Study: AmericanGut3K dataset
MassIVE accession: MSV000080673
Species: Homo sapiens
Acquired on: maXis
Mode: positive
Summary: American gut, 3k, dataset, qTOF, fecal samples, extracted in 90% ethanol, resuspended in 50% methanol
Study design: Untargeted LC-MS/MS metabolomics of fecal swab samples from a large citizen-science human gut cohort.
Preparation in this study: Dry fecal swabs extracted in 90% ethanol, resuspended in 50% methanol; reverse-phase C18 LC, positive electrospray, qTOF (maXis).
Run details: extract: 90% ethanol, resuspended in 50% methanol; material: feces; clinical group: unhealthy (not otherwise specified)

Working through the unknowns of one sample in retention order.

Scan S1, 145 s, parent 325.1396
peak_mz 325.1389 RelativeIntensity 100 id C15H21N2O6+ (precursor)
peak_mz 323.3297 RelativeIntensity 7
peak_mz 322.0819 RelativeIntensity 7
peak_mz 299.6725 RelativeIntensity 6
peak_mz 281.1135 RelativeIntensity 5 id C13H17N2O5+
peak_mz 279.0930 RelativeIntensity 5
peak_mz 234.1243 RelativeIntensity 7 id C14H18O3+•
peak_mz 233.0677 RelativeIntensity 8 id C12H11NO4+•
peak_mz 222.1106 RelativeIntensity 9 id C12H16NO3+
peak_mz 213.1141 RelativeIntensity 6 id C14H15NO+•
peak_mz 180.1013 RelativeIntensity 15 id C10H14NO2+
peak_mz 178.0810 RelativeIntensity 10
peak_mz 178.0586 RelativeIntensity 6
peak_mz 177.0907 RelativeIntensity 13 id C11H13O2+
peak_mz 176.0688 RelativeIntensity 8
peak_mz 166.0826 RelativeIntensity 8
peak_mz 159.0771 RelativeIntensity 18
peak_mz 151.0647 RelativeIntensity 10
peak_mz 150.0555 RelativeIntensity 9 id C8H8NO2+
peak_mz 146.0341 RelativeIntensity 5
peak_mz 137.0626 RelativeIntensity 5
peak_mz 133.0353 RelativeIntensity 6
peak_mz 132.0414 RelativeIntensity 9
peak_mz 129.1052 RelativeIntensity 6
peak_mz 127.0111 RelativeIntensity 6
peak_mz 123.0446 RelativeIntensity 12 id C7H7O2+
peak_mz 120.0786 RelativeIntensity 5
peak_mz 84.0429 RelativeIntensity 6
Result: Tentative composition C15H21N2O6+. This scan alone may not settle the call. Confidence 0.73.
Possible structures for C15H20N2O6 [M+H]+ (probability): Quinoxalinedione + 2Methyl +, Cc1cc2[nH]c(=O)c(=O)n(CC(O)C(O)C(O)CO)c2cc1C 0.23; Cc1cc2[nH]c(=O)c(=O)n(C(O)C(O)C(O)CCO)c2cc1C (in silico) 0.06; none of these 0.71

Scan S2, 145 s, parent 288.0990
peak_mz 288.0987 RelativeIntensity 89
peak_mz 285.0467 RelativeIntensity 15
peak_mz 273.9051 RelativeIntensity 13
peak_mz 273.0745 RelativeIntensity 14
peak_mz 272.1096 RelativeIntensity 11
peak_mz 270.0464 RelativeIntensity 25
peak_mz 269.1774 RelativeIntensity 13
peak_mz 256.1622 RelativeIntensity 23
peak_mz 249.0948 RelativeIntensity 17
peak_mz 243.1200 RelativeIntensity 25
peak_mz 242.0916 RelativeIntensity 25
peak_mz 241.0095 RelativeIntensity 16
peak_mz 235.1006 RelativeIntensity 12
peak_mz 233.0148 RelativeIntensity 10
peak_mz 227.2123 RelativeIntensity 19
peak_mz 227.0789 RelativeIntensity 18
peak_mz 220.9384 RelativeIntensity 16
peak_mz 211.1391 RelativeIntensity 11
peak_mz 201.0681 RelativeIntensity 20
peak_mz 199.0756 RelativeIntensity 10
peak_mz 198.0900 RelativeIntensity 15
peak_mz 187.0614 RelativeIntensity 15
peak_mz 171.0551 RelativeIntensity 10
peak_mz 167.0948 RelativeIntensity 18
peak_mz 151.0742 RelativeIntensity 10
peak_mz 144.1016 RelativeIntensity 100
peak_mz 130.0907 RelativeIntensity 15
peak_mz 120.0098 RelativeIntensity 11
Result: Ranked ion formulas (unconfirmed): C14H14N3O4+ (34% of fragment height). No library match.

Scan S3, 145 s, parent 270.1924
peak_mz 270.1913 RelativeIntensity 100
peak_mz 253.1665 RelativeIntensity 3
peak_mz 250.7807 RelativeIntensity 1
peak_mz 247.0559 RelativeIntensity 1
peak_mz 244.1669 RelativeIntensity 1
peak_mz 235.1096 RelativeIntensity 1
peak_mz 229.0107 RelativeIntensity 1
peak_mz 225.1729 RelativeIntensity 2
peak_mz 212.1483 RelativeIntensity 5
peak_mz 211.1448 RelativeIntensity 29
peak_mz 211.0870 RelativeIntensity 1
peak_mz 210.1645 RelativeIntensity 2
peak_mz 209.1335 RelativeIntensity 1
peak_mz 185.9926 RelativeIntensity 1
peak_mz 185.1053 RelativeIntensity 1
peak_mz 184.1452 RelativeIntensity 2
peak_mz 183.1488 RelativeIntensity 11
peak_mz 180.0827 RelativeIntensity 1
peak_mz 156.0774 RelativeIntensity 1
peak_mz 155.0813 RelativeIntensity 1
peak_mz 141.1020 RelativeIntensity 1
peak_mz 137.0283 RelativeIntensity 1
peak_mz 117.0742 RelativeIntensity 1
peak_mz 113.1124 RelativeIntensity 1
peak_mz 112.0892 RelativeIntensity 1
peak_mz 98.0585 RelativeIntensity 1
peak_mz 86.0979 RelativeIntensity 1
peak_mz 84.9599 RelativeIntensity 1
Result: Losses from the precursor: NH3 to 253.1665. No confident formula. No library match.

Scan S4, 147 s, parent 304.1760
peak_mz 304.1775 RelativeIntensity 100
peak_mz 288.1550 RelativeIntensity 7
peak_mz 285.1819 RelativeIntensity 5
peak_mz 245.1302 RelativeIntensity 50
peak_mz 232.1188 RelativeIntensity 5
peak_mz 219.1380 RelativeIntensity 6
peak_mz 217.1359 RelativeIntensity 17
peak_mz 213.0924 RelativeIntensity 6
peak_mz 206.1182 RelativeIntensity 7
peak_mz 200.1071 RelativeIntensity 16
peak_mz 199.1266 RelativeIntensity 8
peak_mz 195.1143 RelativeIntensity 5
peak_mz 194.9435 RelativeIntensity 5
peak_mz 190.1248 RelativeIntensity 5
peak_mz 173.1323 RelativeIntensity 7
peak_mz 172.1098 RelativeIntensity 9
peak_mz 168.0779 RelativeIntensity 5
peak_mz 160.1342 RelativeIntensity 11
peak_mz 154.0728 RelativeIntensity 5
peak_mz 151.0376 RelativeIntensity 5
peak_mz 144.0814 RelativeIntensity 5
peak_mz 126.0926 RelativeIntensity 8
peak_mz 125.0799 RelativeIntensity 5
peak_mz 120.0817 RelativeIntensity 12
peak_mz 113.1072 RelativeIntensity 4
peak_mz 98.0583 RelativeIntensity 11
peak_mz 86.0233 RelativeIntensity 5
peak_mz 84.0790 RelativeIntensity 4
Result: Small ions: 113.1072 C6H13N2+, 86.0233 C3H4NO2+. No confident formula. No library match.

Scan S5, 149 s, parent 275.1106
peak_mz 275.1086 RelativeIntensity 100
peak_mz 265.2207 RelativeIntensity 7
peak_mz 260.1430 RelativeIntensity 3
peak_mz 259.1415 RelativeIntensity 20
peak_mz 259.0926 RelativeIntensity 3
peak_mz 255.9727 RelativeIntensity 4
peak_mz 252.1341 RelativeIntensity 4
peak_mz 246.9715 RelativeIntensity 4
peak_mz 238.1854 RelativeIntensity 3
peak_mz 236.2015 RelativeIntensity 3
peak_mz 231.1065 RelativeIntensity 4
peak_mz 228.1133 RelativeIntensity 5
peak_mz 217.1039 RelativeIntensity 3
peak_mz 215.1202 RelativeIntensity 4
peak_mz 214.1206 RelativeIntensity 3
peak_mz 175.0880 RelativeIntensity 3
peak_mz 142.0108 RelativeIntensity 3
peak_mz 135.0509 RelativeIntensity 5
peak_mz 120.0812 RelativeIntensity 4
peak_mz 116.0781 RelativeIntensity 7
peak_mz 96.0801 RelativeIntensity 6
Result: Small ions: 120.0812 C8H10N+, 96.0801 C6H10N+. No confident formula. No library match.

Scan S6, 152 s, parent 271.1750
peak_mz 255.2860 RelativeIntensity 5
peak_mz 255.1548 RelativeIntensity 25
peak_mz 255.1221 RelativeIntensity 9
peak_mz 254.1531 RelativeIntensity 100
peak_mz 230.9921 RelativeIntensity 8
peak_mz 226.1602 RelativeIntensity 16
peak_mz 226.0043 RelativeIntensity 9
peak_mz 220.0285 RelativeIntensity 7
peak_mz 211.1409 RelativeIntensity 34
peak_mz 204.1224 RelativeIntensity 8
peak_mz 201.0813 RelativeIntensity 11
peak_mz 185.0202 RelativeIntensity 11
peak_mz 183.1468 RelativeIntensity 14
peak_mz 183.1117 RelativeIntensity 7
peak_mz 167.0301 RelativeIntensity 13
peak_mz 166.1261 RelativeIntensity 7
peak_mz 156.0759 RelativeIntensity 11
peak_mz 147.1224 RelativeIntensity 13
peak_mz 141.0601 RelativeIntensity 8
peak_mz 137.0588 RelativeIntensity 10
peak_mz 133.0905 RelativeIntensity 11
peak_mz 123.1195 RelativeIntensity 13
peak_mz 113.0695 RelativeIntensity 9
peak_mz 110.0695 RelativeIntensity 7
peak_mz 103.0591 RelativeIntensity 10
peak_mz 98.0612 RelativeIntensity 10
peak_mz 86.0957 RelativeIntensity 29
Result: Small ions: 156.0759 C6H10N3O2+, 86.0957 C5H12N+. No confident formula. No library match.

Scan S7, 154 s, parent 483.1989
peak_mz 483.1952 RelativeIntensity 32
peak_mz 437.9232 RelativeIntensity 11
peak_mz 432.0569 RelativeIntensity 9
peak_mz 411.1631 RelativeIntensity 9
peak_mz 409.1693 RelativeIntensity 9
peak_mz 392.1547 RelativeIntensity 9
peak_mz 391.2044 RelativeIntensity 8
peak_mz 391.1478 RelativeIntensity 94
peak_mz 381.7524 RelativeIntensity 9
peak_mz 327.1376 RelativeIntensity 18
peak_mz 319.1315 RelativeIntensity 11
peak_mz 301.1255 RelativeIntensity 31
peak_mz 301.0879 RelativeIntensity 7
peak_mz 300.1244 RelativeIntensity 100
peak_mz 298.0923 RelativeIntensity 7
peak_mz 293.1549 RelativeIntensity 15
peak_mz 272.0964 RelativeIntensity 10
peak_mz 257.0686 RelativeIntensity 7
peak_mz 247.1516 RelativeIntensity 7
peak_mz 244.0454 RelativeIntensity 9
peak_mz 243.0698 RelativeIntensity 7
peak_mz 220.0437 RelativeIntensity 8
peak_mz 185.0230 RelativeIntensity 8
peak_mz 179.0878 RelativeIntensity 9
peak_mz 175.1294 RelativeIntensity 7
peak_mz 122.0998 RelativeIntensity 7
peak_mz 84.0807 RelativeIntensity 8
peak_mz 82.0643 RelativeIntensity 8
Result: Small ions: 84.0807 C5H10N+, 82.0643 C5H8N+. No confident formula. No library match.

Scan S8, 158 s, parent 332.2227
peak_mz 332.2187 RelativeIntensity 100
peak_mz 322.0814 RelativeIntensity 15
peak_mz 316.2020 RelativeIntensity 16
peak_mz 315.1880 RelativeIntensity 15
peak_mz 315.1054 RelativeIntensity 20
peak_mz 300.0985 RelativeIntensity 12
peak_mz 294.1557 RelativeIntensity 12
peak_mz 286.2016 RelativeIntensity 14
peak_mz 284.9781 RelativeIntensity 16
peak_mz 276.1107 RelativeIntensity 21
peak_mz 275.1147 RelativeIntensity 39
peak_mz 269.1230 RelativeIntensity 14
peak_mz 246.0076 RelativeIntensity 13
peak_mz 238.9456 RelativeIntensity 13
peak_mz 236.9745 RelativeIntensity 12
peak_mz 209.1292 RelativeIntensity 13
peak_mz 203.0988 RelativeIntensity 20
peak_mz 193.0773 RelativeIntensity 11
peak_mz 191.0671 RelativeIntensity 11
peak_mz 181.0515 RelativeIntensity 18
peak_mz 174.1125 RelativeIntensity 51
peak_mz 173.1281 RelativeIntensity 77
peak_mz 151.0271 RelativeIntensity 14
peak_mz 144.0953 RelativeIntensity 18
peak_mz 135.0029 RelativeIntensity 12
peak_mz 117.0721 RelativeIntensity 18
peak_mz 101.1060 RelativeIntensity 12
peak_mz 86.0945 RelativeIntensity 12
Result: No confident formula. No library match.

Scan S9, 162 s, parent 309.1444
peak_mz 309.1419 RelativeIntensity 7 id C15H21N2O5+ (precursor)
peak_mz 293.1850 RelativeIntensity 2
peak_mz 292.9237 RelativeIntensity 2
peak_mz 292.1487 RelativeIntensity 1
peak_mz 262.0717 RelativeIntensity 1
peak_mz 249.1288 RelativeIntensity 1
peak_mz 245.0980 RelativeIntensity 1
peak_mz 212.0828 RelativeIntensity 2
peak_mz 211.0794 RelativeIntensity 18
peak_mz 210.0763 RelativeIntensity 100 id C10H12NO4+
peak_mz 206.1167 RelativeIntensity 2
peak_mz 196.0051 RelativeIntensity 1
peak_mz 178.0866 RelativeIntensity 1
peak_mz 165.0713 RelativeIntensity 2
peak_mz 164.0706 RelativeIntensity 18 id C9H10NO2+
peak_mz 139.0866 RelativeIntensity 1
peak_mz 137.0600 RelativeIntensity 16 id C8H9O2+
peak_mz 132.0729 RelativeIntensity 1
peak_mz 132.0426 RelativeIntensity 2
peak_mz 129.0983 RelativeIntensity 2
peak_mz 127.0355 RelativeIntensity 1
peak_mz 125.0793 RelativeIntensity 1
peak_mz 117.0702 RelativeIntensity 1
peak_mz 116.0702 RelativeIntensity 3
peak_mz 115.0757 RelativeIntensity 1
peak_mz 103.0374 RelativeIntensity 1
Result: Likely formula C15H20N2O5 ([M+H]+, ion C15H21N2O5+). Likely class: Carboxylic acids and derivatives. Confidence 0.84.

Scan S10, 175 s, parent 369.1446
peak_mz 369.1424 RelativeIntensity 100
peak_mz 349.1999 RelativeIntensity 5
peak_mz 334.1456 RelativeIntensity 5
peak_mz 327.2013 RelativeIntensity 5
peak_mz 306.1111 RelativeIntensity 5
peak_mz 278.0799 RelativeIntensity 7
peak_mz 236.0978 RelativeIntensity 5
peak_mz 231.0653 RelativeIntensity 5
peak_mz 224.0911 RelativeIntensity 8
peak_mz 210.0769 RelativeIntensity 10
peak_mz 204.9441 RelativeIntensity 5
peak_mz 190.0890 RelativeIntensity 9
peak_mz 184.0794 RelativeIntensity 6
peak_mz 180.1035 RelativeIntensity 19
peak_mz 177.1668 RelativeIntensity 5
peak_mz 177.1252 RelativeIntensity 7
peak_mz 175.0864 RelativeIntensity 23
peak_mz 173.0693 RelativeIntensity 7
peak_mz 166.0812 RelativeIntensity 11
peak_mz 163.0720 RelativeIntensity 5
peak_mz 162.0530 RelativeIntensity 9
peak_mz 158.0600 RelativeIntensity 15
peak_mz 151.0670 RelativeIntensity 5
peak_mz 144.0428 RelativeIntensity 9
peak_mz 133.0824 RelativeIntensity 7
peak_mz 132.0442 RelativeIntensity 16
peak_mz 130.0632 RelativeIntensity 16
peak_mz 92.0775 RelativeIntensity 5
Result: Tentative composition C20H21N2O5+. This scan alone may not settle the call.

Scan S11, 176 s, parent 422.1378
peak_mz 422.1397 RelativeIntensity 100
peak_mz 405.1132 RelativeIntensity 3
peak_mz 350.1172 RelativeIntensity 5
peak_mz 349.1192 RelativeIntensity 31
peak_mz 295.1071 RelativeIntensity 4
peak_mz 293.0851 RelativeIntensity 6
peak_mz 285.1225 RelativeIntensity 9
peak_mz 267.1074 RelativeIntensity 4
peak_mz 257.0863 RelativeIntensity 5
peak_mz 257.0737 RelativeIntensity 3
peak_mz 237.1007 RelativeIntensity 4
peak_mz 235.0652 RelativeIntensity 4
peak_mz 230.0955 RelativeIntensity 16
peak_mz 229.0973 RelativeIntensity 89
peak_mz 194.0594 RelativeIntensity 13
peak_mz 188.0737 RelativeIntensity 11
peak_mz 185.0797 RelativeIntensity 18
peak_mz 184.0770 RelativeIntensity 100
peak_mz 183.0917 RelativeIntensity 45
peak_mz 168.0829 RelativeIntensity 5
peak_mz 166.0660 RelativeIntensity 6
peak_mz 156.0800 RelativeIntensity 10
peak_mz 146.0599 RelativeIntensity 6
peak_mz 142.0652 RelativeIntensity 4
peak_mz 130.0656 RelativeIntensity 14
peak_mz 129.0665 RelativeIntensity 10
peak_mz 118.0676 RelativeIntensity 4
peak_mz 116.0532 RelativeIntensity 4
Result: Small ions: 156.0800 C11H10N+, 130.0656 C9H8N+. No confident formula. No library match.

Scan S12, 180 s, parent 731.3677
peak_mz 731.3668 RelativeIntensity 100 id C30H60NaO18+ (precursor)
peak_mz 729.4360 RelativeIntensity 1
peak_mz 729.3975 RelativeIntensity 1
peak_mz 728.4181 RelativeIntensity 3
peak_mz 728.3687 RelativeIntensity 1
peak_mz 727.4144 RelativeIntensity 2
peak_mz 622.0248 RelativeIntensity 1
peak_mz 571.3166 RelativeIntensity 1
peak_mz 570.3169 RelativeIntensity 4
peak_mz 569.3149 RelativeIntensity 12
peak_mz 549.3323 RelativeIntensity 1
peak_mz 548.3453 RelativeIntensity 2
peak_mz 459.2794 RelativeIntensity 1 id C20H43O11+
peak_mz 133.0851 RelativeIntensity 1 id C6H13O3+
Result: Tentative composition C30H60NaO18+. Another ion of the same compound would help confirm this. Confidence 0.75.

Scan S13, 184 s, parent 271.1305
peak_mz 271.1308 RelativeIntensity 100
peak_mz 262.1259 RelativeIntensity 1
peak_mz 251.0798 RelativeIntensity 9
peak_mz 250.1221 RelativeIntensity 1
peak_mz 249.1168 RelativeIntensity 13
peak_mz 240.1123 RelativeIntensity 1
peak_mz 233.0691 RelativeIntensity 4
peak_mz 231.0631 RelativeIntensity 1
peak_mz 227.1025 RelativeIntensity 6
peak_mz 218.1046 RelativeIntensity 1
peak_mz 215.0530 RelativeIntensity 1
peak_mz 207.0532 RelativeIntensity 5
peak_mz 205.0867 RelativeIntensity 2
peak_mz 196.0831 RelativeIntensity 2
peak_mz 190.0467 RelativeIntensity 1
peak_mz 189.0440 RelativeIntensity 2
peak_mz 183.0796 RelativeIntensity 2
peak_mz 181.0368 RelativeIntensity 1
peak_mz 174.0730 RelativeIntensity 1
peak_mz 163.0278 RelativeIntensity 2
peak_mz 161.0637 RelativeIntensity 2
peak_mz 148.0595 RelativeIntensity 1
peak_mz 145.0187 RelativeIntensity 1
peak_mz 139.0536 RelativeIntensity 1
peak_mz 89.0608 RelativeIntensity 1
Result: Reads as calcium adduct ion (CaC9H24N2O3Na+). Confidence 0.55.

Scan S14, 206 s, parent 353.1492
peak_mz 353.1496 RelativeIntensity 70 id C20H21N2O4+ (precursor)
peak_mz 281.1368 RelativeIntensity 20
peak_mz 280.1326 RelativeIntensity 100 id C18H18NO2+
peak_mz 279.1241 RelativeIntensity 22 id C18H17NO2+•
peak_mz 278.1176 RelativeIntensity 17 id C18H16NO2+
peak_mz 267.1180 RelativeIntensity 5
peak_mz 266.1169 RelativeIntensity 34 id C17H16NO2+
peak_mz 262.1251 RelativeIntensity 10
peak_mz 252.1018 RelativeIntensity 17 id C16H14NO2+
peak_mz 251.0926 RelativeIntensity 13 id C16H13NO2+•
peak_mz 250.0860 RelativeIntensity 23 id C16H12NO2+
peak_mz 236.0673 RelativeIntensity 6
peak_mz 235.0927 RelativeIntensity 5
peak_mz 234.0910 RelativeIntensity 36 id C16H12NO+
peak_mz 233.0826 RelativeIntensity 12 id C16H11NO+•
peak_mz 232.0757 RelativeIntensity 5 id C16H10NO+
peak_mz 222.0908 RelativeIntensity 16 id C15H12NO+
peak_mz 206.0970 RelativeIntensity 14 id C15H12N+
peak_mz 205.0856 RelativeIntensity 12 id C12H13O3+
peak_mz 204.0804 RelativeIntensity 14 id C15H10N+
peak_mz 203.0802 RelativeIntensity 5 id C11H11N2O2+
peak_mz 194.0969 RelativeIntensity 7 id C14H12N+
peak_mz 180.0809 RelativeIntensity 10 id C13H10N+
peak_mz 166.0840 RelativeIntensity 5
peak_mz 159.0906 RelativeIntensity 9 id C10H11N2+ tryptophan immonium
peak_mz 158.0970 RelativeIntensity 9 id C11H12N+
peak_mz 151.0749 RelativeIntensity 42 id C9H11O2+
peak_mz 123.0440 RelativeIntensity 5 id C7H7O2+
Result: Likely CCOc1cc(C2NC(C(=O)O)Cc3c2[nH]c2ccccc32)ccc1O (C20H20N2O4, [M+H]+). Likely class: Harmala alkaloids. Confidence 0.72.
Possible structures for C20H20N2O4 [M+H]+ (probability): CCOc1cc(C2NC(C(=O)O)Cc3c2[nH]c2ccccc32)ccc1O 0.72; CCOc1ccc(C2NC(C(=O)O)Cc3c2[nH]c2ccccc32)cc1O 0.06; none of these 0.22

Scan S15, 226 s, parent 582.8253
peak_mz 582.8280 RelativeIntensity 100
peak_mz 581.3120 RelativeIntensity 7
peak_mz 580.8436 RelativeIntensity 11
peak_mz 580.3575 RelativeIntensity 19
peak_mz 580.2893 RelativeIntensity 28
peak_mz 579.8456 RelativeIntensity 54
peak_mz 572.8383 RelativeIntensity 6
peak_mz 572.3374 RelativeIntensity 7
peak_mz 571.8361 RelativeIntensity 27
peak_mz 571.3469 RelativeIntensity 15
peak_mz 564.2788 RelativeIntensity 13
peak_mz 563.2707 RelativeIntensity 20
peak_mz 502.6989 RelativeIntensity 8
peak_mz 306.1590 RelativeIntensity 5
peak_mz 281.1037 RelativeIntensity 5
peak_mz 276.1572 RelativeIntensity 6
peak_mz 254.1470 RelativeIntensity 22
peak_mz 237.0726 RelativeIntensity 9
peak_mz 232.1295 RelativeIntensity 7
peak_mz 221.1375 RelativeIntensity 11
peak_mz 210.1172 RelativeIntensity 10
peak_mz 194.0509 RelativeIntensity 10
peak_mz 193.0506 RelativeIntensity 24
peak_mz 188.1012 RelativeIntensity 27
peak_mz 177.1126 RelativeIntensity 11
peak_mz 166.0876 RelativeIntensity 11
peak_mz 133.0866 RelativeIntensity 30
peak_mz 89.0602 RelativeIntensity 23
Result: Small ions: 133.0866 C6H13O3+, 89.0602 C4H9O2+. No confident formula. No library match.

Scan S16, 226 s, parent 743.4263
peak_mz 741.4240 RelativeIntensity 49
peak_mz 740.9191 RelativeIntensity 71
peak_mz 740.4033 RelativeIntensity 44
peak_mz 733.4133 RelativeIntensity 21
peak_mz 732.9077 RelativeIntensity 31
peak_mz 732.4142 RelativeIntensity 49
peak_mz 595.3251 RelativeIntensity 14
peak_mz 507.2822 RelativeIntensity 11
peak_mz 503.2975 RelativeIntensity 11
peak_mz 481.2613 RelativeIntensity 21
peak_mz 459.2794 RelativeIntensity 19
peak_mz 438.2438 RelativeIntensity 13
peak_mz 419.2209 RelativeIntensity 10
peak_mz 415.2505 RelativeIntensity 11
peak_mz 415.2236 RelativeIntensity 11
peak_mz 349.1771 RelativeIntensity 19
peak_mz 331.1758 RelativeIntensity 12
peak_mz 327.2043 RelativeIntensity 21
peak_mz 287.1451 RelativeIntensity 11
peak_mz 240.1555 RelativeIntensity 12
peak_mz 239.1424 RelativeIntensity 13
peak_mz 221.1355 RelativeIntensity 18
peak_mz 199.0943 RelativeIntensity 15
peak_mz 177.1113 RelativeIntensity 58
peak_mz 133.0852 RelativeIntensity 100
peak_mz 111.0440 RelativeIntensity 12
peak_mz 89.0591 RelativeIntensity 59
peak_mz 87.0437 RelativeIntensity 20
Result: Small ions: 89.0591 C4H9O2+, 87.0437 C4H7O2+. No confident formula. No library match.

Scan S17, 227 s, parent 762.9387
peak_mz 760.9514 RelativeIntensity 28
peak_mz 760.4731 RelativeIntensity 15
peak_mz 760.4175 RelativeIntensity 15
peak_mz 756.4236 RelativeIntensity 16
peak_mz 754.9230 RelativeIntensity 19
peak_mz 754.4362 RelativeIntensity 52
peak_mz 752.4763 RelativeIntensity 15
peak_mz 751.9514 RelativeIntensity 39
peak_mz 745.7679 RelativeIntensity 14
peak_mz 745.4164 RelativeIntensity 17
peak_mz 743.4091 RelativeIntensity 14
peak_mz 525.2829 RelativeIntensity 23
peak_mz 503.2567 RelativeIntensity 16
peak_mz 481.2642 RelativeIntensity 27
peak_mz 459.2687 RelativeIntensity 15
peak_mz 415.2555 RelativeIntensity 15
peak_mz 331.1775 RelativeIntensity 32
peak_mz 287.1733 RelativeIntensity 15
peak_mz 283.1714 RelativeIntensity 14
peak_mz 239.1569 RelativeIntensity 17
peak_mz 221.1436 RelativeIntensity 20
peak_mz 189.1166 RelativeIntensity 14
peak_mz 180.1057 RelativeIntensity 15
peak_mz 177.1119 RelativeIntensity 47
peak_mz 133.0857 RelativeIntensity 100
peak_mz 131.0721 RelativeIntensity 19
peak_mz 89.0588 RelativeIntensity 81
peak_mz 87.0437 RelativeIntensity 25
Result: Small ions: 89.0588 C4H9O2+, 87.0437 C4H7O2+. No confident formula. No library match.

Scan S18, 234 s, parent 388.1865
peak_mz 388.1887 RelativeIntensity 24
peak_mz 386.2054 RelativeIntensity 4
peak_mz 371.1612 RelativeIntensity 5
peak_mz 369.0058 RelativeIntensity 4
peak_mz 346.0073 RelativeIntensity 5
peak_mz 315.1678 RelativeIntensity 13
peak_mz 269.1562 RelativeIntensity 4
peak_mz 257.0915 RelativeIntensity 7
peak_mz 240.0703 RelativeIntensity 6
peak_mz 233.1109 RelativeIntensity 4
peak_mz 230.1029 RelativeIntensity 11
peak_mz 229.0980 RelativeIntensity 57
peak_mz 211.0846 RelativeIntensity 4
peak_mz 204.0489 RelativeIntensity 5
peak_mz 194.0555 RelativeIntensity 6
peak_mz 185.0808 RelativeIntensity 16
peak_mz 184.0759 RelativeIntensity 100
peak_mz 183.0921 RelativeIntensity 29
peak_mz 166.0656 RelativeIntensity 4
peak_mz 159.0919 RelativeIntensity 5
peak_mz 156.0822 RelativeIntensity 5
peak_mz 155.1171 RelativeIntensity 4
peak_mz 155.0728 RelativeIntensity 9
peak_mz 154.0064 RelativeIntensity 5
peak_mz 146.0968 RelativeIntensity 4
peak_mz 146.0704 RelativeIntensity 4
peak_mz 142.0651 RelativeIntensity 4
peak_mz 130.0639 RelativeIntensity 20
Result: Ranked ion formulas (unconfirmed): C20H26N3O5+ (81% of fragment height). The first would be C20H25N3O5 as [M+H]+. Assuming C20H26N3O5+: fragment formulas: 371.1612 C20H23N2O5+, 315.1678 C18H23N2O3+, 257.0915 C14H13N2O3+, 229.0980 C13H13N2O2+, 194.0555 C8H8N3O3+, 184.0759 C12H10NO+, 183.0921 C12H11N2+, 166.0656 C12H8N+, 159.0919 C10H11N2+, 146.0968 C10H12N+, 130.0639 C9H8N+. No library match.

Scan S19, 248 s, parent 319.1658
peak_mz 319.1706 RelativeIntensity 7
peak_mz 302.1622 RelativeIntensity 24 id C17H22N2O3+•
peak_mz 301.1554 RelativeIntensity 100 id C17H21N2O3+
peak_mz 299.1369 RelativeIntensity 7
peak_mz 290.1584 RelativeIntensity 5
peak_mz 289.1588 RelativeIntensity 14
peak_mz 285.1213 RelativeIntensity 4 id C16H17N2O3+
peak_mz 274.1573 RelativeIntensity 6
peak_mz 273.1488 RelativeIntensity 7
peak_mz 261.1602 RelativeIntensity 5 id C15H21N2O2+
peak_mz 259.1489 RelativeIntensity 5
peak_mz 259.1248 RelativeIntensity 4
peak_mz 258.1385 RelativeIntensity 6
peak_mz 257.1664 RelativeIntensity 5
peak_mz 257.1284 RelativeIntensity 6 id C15H17N2O2+
peak_mz 251.1190 RelativeIntensity 4 id C16H15N2O+
peak_mz 246.1404 RelativeIntensity 5
peak_mz 242.1443 RelativeIntensity 6
peak_mz 229.1349 RelativeIntensity 24
peak_mz 211.1076 RelativeIntensity 4 id C10H15N2O3+
peak_mz 201.1464 RelativeIntensity 4
peak_mz 201.1116 RelativeIntensity 5 id C10H17O4+
peak_mz 188.0089 RelativeIntensity 4
peak_mz 185.0723 RelativeIntensity 8
peak_mz 172.0920 RelativeIntensity 4
peak_mz 157.0571 RelativeIntensity 5
peak_mz 152.0712 RelativeIntensity 8 id C8H10NO2+
peak_mz 125.0809 RelativeIntensity 4
Result: Tentative composition C17H23N2O4+. Confidence 0.57.
